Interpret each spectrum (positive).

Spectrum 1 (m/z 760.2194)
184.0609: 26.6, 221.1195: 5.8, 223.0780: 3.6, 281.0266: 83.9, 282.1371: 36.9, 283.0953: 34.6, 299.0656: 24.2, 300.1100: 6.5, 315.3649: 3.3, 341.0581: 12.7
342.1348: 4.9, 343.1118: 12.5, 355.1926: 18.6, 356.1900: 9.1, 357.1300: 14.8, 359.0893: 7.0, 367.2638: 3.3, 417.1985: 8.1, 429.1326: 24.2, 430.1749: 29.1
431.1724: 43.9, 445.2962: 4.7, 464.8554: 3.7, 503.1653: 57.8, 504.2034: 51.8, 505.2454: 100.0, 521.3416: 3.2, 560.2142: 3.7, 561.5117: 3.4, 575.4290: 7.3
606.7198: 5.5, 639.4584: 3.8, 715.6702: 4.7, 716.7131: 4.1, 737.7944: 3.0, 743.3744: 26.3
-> Likely siloxane background ion. A better scan would help confirm this. tR 652 s.

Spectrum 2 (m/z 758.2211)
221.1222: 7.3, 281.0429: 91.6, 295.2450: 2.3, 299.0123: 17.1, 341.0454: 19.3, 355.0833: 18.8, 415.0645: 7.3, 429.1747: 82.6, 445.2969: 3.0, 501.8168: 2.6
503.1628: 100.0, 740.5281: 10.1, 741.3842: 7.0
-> Likely siloxane background ion. A better scan would help confirm this. tR 658 s.

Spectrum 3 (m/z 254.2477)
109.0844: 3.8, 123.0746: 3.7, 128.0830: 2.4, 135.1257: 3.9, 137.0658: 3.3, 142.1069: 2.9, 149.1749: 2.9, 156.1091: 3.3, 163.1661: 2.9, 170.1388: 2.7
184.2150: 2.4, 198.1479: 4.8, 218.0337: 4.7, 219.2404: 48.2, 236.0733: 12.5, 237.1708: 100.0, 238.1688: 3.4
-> Composition C16H32NO+; not identified further. A better scan would help confirm this. Much of the strong signal is not assigned to this ion. tR 703 s.

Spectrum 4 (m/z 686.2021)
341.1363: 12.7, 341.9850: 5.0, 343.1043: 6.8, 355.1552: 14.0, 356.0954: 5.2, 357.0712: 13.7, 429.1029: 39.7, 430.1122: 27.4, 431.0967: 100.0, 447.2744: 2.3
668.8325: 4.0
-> Likely siloxane background ion. A better scan would help confirm this. tR 721 s.

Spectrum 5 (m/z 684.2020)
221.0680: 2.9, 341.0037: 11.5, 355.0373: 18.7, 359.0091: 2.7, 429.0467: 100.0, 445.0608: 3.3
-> Likely siloxane background ion. A better scan would help confirm this. tR 732 s.

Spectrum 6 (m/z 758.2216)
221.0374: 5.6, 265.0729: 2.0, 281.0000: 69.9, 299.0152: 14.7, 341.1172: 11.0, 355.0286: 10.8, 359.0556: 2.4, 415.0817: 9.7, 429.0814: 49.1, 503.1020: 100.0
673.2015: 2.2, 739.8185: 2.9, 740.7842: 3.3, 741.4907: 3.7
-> Likely siloxane background ion. A better scan would help confirm this. tR 744 s.

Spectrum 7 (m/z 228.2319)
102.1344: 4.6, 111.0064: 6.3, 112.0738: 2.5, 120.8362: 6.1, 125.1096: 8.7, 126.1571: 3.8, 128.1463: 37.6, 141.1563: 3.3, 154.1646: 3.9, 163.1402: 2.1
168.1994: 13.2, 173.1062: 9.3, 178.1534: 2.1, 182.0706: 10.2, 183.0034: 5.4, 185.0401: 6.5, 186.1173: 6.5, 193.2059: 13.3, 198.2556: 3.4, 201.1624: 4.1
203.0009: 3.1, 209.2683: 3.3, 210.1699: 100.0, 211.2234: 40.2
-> Best ion formula, uncertain: C14H30NO+. tR 754 s.

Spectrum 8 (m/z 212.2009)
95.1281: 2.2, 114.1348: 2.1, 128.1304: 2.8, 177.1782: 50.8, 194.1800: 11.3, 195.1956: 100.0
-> Composition C13H26NO+; not identified further. A better scan would help confirm this. Much of the strong signal is not assigned to this ion. tR 767 s.

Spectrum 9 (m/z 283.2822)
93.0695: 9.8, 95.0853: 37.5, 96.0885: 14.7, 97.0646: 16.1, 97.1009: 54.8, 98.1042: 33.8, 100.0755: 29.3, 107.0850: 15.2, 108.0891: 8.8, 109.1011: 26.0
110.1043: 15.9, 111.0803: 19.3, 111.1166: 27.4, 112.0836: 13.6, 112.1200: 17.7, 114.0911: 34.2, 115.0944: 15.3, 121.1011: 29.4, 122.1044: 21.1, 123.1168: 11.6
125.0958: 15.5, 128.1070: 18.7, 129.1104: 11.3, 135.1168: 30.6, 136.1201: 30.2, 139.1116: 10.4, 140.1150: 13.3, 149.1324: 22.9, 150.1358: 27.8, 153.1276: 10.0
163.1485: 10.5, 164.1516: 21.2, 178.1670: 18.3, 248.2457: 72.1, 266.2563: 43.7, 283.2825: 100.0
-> Composition C18H36NO+; not identified further. What was isolated is the M+1 isotope of that ion. tR 794 s.

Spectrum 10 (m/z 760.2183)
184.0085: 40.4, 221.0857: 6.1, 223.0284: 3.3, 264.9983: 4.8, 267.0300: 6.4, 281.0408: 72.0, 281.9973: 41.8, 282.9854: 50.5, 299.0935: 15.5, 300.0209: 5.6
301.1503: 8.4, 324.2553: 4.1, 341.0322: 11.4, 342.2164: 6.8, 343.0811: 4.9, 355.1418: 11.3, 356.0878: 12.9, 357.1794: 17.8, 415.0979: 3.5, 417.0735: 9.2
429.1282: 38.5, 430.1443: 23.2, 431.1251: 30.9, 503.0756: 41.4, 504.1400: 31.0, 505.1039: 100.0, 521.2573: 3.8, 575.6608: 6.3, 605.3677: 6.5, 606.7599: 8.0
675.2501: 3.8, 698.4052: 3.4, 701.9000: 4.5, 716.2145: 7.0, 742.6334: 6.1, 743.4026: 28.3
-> Likely siloxane background ion. A better scan would help confirm this. tR 835 s.

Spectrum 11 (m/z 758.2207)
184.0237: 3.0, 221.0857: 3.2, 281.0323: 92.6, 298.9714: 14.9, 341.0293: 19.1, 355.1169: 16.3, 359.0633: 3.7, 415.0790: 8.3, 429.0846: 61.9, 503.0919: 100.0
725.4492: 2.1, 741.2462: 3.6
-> Likely siloxane background ion. A better scan would help confirm this. tR 876 s.

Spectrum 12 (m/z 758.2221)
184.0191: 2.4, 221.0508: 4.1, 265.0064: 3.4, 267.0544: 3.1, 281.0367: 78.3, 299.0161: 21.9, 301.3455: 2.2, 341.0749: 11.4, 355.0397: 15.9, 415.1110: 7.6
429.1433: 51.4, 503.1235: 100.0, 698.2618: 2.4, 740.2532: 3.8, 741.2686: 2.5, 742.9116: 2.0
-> Likely siloxane background ion. A better scan would help confirm this. tR 975 s.

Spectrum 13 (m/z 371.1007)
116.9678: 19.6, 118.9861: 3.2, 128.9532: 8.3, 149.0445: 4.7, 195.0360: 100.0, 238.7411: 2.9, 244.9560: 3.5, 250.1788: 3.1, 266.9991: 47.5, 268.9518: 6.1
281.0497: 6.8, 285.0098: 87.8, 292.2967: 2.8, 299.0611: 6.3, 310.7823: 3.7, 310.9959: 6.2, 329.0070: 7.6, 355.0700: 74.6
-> Likely siloxane background ion. tR 977 s.

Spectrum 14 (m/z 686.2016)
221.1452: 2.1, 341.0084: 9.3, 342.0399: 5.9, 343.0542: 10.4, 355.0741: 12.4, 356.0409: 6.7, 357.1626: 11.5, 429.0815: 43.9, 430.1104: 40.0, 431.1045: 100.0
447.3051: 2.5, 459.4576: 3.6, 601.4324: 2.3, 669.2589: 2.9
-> Likely siloxane background ion. A better scan would help confirm this. tR 1012 s.

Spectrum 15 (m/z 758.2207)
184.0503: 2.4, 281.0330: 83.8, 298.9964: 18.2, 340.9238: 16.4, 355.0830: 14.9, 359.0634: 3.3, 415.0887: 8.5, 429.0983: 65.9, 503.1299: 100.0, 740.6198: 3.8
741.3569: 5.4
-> Likely siloxane background ion. A better scan would help confirm this. tR 1038 s.

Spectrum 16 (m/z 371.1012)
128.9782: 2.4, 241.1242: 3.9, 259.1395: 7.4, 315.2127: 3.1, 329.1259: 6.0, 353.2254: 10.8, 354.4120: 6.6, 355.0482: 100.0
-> Likely siloxane background ion. A better scan would help confirm this. tR 1040 s.

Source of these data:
Species: Homo sapiens
Mass spectrometer: LTQ Orbitrap Velos
Material: Calu-3 2B4 cells
Treatment: MERS-CoV expressing RFP infection
Method: lipidomics, positive mode
Time: 3 hours
Title: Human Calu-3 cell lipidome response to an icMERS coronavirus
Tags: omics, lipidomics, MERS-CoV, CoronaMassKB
